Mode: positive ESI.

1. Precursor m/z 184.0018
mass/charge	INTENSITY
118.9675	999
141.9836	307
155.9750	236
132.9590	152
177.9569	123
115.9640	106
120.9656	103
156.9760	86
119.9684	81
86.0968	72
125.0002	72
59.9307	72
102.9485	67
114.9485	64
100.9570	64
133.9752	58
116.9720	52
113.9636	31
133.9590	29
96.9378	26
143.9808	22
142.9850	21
Likely inorganic or metal-containing ion. RT 8.6 min.

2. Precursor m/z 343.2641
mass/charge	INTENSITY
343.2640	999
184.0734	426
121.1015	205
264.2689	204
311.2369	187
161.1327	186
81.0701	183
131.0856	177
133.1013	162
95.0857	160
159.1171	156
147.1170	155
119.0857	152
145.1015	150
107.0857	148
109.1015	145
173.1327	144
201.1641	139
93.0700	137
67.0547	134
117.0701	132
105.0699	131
Small ions: 173.1327 C13H17+, 161.1327 C12H17+, 159.1171 C12H15+, 147.1170 C11H15+, 145.1015 C11H13+, 133.1013 C10H13+, 131.0856 C10H11+, 121.1015 C9H13+, 119.0857 C9H11+, 117.0701 C9H9+, 109.1015 C8H13+, 107.0857 C8H11+, 105.0699 C8H9+, 95.0857 C7H11+, 93.0700 C7H9+, 81.0701 C6H9+, 67.0547 C5H7+. No formula scored well. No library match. RT 8.6 min.

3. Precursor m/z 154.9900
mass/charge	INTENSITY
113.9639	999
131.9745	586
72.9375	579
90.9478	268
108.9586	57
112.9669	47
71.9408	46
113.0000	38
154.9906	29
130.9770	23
Likely inorganic or metal-containing ion. RT 8.6 min.

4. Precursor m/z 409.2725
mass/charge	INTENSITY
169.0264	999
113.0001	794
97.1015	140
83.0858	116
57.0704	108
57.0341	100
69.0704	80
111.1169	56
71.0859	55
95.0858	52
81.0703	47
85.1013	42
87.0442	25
Ion C20H42O6P+, likely [M+H]+ of C20H41O6P; structure open. RT 8.7 min.
Peak assignments: 57.0341 C3H5O+ | 57.0704 C4H9+ | 69.0704 C5H9+ | 71.0859 C5H11+ | 81.0703 C6H9+ | 83.0858 C6H11+ | 85.1013 C6H13+ | 95.0858 C7H11+ | 97.1015 C7H13+ | 111.1169 C8H15+ | 113.0001 CH6O4P+ | 169.0264 C4H10O5P+
Possible structures for C20H41O6P [M+H]+ (probability): CCCCCCCCCCCCCCCC1OCC(COP(=O)(O)OC)O1 (in silico): 19% | not listed: 81%

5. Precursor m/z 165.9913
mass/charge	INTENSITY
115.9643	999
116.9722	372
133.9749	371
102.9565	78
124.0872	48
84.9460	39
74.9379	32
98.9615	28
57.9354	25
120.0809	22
Likely inorganic or metal-containing ion. RT 8.7 min.

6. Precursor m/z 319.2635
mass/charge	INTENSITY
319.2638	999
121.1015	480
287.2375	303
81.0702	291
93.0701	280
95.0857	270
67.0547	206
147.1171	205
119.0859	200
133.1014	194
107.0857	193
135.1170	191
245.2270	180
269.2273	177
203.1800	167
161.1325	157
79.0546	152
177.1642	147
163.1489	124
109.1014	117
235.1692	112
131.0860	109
Tentatively the lipid FA 20:3;O methyl ester (C21H36O3, [M+H-H2O]+). RT 8.7 min.
Peak assignments: 67.0547 C5H7+ | 79.0546 C6H7+ | 81.0702 C6H9+ | 93.0701 C7H9+ | 95.0857 C7H11+ | 107.0857 C8H11+ | 109.1014 C8H13+ | 119.0859 C9H11+ | 121.1015 C9H13+ | 131.0860 C10H11+ | 133.1014 C10H13+ | 135.1170 C10H15+ | 147.1171 C11H15+ | 161.1325 C12H17+ | 163.1489 C12H19+ | 177.1642 C13H21+ | 203.1800 C15H23+ | 235.1692 C15H23O2+ (loss of C6H12) | 245.2270 C18H29+ (loss of C3H6O2) | 269.2273 C20H29+ (loss of CH6O2) | 287.2375 C20H31O+ (loss of CH4O) | 319.2638 C21H35O2+ precursor

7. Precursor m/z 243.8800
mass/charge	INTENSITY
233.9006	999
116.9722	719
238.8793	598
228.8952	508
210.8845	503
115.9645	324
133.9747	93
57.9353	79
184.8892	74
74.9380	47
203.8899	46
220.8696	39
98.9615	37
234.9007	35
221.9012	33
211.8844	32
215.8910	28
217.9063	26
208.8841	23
Likely inorganic or metal-containing ion. RT 8.8 min.

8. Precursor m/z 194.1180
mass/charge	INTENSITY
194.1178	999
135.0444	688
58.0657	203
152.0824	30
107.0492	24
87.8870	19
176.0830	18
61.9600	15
[M]+ of C11H16NO2; best candidate, uncertain: (4-carboxyphenyl)methyl-trimethylazanium, C[N+](C)(C)Cc1ccc(C(=O)O)cc1. RT 9.0 min.
Peak assignments: 58.0657 C3H8N+ | 135.0444 C8H7O2+ (loss of C3H9N) | 194.1178 C11H16NO2+ precursor
Possible structures for C11H16NO2 [M]+ (probability): (4-carboxyphenyl)methyl-trimethylazanium, C[N+](C)(C)Cc1ccc(C(=O)O)cc1: 58% | (3-carboxyphenyl)methyl-trimethylazanium, C[N+](C)(C)Cc1cccc(C(=O)O)c1: 6% | not listed: 36%

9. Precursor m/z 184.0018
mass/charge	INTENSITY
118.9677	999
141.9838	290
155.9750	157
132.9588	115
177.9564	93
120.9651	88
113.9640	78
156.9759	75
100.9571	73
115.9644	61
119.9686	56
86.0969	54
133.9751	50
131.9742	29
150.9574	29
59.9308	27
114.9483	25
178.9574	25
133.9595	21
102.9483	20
Likely inorganic or metal-containing ion. RT 9.1 min.

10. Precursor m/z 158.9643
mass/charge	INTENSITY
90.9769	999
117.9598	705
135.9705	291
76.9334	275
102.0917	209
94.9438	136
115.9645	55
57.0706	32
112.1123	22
Likely inorganic or metal-containing ion. RT 9.1 min.

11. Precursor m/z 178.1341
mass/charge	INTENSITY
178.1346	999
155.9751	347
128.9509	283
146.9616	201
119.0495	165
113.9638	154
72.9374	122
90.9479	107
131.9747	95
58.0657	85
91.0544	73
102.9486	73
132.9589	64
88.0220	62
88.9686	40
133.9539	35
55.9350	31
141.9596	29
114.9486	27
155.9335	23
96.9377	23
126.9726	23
Likely inorganic or metal-containing ion. RT 9.1 min.

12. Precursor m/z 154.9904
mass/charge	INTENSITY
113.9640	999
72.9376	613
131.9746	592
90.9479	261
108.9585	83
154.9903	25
Likely inorganic or metal-containing ion. RT 9.1 min.

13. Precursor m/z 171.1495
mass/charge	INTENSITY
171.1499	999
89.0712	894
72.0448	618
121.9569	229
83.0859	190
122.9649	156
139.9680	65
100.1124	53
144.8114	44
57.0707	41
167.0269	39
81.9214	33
[M+H]+ of C9H18N2O; best candidate, uncertain: 3-Cyclohexyl-1,1-dimethylurea, CN(C)C(=O)NC1CCCCC1. RT 9.1 min.
Peak assignments: 57.0707 C4H9+ | 72.0448 C3H6NO+ (loss of C6H13N) | 83.0859 C6H11+ (loss of C3H8N2O) | 89.0712 C3H9N2O+ (loss of C6H10) | 100.1124 C6H14N+ (loss of C3H5NO) | 171.1499 C9H19N2O+ precursor
Possible structures for C9H18N2O [M+H]+ (probability): 3-Cyclohexyl-1,1-dimethylurea, CN(C)C(=O)NC1CCCCC1: 52% | not listed: 48%

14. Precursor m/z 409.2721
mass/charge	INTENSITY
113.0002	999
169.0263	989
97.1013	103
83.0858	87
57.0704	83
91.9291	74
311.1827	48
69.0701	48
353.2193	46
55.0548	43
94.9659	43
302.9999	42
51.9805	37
Ion C20H42O6P+, likely [M+H]+ of C20H41O6P; structure open. RT 9.2 min.
Peak assignments: 55.0548 C4H7+ | 57.0704 C4H9+ | 69.0701 C5H9+ | 83.0858 C6H11+ | 97.1013 C7H13+ | 113.0002 CH6O4P+ | 169.0263 C4H10O5P+
Possible structures for C20H41O6P [M+H]+ (probability): CCCCCCCCCCCCCCCC1OCC(COP(=O)(O)OC)O1 (in silico): 19% | not listed: 81%

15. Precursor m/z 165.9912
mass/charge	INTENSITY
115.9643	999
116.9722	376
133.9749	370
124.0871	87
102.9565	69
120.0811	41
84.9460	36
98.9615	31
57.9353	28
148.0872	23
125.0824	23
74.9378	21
Likely inorganic or metal-containing ion. RT 9.2 min.

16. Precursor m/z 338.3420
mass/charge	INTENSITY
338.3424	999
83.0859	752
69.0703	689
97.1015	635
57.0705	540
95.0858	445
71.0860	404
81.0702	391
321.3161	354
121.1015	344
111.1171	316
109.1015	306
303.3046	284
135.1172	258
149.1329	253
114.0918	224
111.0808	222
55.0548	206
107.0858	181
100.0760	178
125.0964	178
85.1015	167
Ion C22H44NO+, likely [M+H]+ of C22H43NO; structure open. Likely class: Fatty Acyls. RT 9.2 min.
Peak assignments: 55.0548 C4H7+ | 57.0705 C4H9+ | 69.0703 C5H9+ | 71.0860 C5H11+ | 81.0702 C6H9+ | 83.0859 C6H11+ | 85.1015 C6H13+ | 95.0858 C7H11+ | 97.1015 C7H13+ | 100.0760 C5H10NO+ | 107.0858 C8H11+ | 109.1015 C8H13+ | 111.0808 C7H11O+ | 111.1171 C8H15+ | 114.0918 C6H12NO+ | 121.1015 C9H13+ | 125.0964 C8H13O+ | 135.1172 C10H15+ | 149.1329 C11H17+ | 303.3046 C22H39+ (loss of H2O + NH3) | 321.3161 C22H41O+ (loss of NH3) | 338.3424 C22H44NO+ precursor

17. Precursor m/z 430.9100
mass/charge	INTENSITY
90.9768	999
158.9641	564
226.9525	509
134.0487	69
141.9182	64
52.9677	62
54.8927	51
Likely inorganic or metal-containing ion. RT 10.6 min.

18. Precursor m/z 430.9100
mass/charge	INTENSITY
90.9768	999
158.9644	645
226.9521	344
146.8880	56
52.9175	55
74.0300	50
Likely inorganic or metal-containing ion. RT 11.1 min.

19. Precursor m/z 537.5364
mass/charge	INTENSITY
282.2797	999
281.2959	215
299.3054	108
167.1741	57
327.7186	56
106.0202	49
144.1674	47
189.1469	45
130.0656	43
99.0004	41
[M+H]+ of C34H68N2O2; a weak lead is N-[2-(hexadecanoylamino)ethyl]hexadecanamide, CCCCCCCCCCCCCCCC(=O)NCCNC(=O)CCCCCCCCCCCCCCC or something close to it. Likely class: Fatty Acyls. RT 11.2 min.
Peak assignments: 281.2959 C18H37N2+ | 282.2797 C18H36NO+ | 299.3054 C18H39N2O+
Possible structures for C34H68N2O2 [M+H]+ (probability): N-[2-(hexadecanoylamino)ethyl]hexadecanamide, CCCCCCCCCCCCCCCC(=O)NCCNC(=O)CCCCCCCCCCCCCCC: 54% | 2-hexyl-N-[2-(2-hexyldecanoylamino)ethyl]decanamide, CCCCCCCCC(CCCCCC)C(=O)NCCNC(=O)C(CCCCCC)CCCCCCCC: 4% | not listed: 42%

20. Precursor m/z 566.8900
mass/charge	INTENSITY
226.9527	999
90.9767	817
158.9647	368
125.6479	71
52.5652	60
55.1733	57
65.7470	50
Likely inorganic or metal-containing ion. RT 11.7 min.

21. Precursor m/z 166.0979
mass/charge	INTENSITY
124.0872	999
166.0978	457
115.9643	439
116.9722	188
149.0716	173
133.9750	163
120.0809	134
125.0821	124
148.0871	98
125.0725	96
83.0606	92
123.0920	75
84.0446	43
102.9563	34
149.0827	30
Ion C8H12N3O+, likely [M+H]+ of C8H11N3O; structure open. A better scan would help confirm this. RT 11.7 min.
Peak assignments: 83.0606 C4H7N2+ (loss of C4H5NO) | 84.0446 C4H6NO+ (loss of C4H6N2) | 123.0920 C7H11N2+ (loss of HNCO) | 124.0872 C6H10N3+ (loss of C2H2O) | 148.0871 C8H10N3+ (loss of H2O) | 149.0716 C8H9N2O+ (loss of NH3) | 166.0978 C8H12N3O+ precursor

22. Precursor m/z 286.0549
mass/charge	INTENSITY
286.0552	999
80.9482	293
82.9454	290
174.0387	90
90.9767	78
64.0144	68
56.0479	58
Likely inorganic or metal-containing ion. RT 11.7 min.

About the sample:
Source: Mus musculus
MS platform: Q Exactive
Study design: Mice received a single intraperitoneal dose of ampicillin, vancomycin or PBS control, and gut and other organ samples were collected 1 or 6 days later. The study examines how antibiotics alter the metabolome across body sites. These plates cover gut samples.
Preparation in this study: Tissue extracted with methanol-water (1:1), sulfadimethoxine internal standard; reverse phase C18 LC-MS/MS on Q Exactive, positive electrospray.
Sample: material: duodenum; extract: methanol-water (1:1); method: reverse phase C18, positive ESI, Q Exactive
Project: ABX 3D Mouse Plates 1-16
Repository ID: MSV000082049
